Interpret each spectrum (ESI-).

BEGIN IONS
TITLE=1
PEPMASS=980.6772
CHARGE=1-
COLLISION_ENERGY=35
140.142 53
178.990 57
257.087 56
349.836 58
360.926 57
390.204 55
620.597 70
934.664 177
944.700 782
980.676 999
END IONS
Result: Precursor loses HCl to 944.700, CH2O2 to 934.664. RT 534 s.

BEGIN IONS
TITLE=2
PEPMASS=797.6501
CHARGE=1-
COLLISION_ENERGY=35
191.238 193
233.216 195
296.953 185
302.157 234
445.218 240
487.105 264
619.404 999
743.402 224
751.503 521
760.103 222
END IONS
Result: Tentative composition C46H90N2O6P-. Another ion of the same compound would help confirm this. Some main peaks are unassigned, so the spectrum may be mixed. The spectrum may be mixed. RT 543 s.

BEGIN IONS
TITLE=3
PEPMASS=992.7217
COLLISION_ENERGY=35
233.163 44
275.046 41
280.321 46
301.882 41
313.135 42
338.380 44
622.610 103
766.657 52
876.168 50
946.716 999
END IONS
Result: Tentative composition C53H100NO15-. What was isolated is the M+2 isotope of that ion. RT 546 s.

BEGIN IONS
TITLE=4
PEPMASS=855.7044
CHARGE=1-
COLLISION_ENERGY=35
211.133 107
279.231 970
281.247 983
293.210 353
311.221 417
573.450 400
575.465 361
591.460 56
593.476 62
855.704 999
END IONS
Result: Tentative composition C54H95O7-. RT 526 s.
Annotated peaks: 211.133 C12H19O3-; 279.231 C18H31O2-; 281.247 C18H33O2-; 293.210 C18H29O3-; 311.221 C18H31O4-; 573.450 C36H61O5-; 575.465 C36H63O5-; 591.460 C36H63O6-; 593.476 C36H65O6-; 855.704 C54H95O7- (precursor)

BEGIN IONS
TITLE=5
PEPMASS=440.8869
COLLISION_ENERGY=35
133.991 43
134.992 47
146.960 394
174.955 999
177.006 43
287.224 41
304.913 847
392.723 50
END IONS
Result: Reads as inorganic or metal-containing ion. This scan alone may not settle the call. RT 552 s.

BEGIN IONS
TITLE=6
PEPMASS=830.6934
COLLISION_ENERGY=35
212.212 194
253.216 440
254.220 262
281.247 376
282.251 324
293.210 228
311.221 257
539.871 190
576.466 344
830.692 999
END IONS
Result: Tentative composition C52H93O7-. RT 544 s.

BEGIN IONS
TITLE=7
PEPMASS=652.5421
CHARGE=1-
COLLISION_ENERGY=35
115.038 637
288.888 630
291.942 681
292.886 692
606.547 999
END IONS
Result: Reads as inorganic or metal-containing ion. RT 520 s.

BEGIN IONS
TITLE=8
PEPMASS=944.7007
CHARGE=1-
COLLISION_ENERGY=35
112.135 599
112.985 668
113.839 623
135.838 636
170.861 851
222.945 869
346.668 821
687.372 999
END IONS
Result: Tentative composition C52H98NO13-. Another ion of the same compound would help confirm this. Some main peaks are unassigned, so the spectrum may be mixed. RT 533 s.

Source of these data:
Organism: Homo sapiens
Instrument: Obitrap ID-X Tribrid
Study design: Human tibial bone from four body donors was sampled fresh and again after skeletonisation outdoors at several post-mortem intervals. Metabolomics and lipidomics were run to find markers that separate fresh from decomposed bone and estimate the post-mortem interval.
Method: HILIC, negative ESI, metabolomics
Time: 872 days post-mortem
Clinical group: deceased body donor
Decomposition stage: Skeletonised
Material: tibial bone
Data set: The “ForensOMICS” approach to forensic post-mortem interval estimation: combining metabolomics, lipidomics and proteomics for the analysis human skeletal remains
